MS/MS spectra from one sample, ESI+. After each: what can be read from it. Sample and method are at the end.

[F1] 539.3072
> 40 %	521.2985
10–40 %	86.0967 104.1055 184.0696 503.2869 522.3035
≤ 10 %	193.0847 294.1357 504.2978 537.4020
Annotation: Tentative composition C31H43N2O6+. Observed at 460 s.
Peaks: m/z 521.2985 C31H41N2O5+ (loss of H2O); m/z 503.2869 C31H39N2O4+ (loss of 2 H2O); m/z 193.0847 C11H13O3+; m/z 104.1055 C5H14NO+; m/z 86.0967 C5H12N+

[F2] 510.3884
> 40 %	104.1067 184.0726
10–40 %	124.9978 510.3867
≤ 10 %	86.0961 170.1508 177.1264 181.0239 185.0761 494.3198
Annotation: Probably LPC O-18:0, C26H56NO6P, as [M+H]+. Observed at 454 s.
Peaks: m/z 510.3867 precursor; m/z 184.0726 C5H15NO4P+; m/z 181.0239 C5H10O5P+; m/z 177.1264 C12H17O+; m/z 104.1067 C5H14NO+; m/z 86.0961 C5H12N+

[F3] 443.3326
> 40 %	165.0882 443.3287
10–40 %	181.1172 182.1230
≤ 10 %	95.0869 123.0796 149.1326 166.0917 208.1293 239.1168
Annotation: Small ions: 149.1326 C11H17+. No formula scored well. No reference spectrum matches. Observed at 465 s.

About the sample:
MS platform: Orbitrap Fusion
This injection: run type: blank
Study: UC Severity Multiomics MSV000082094
Tags: Ulcerative Colitis, Metaproteomics, Quantitative Proteomics
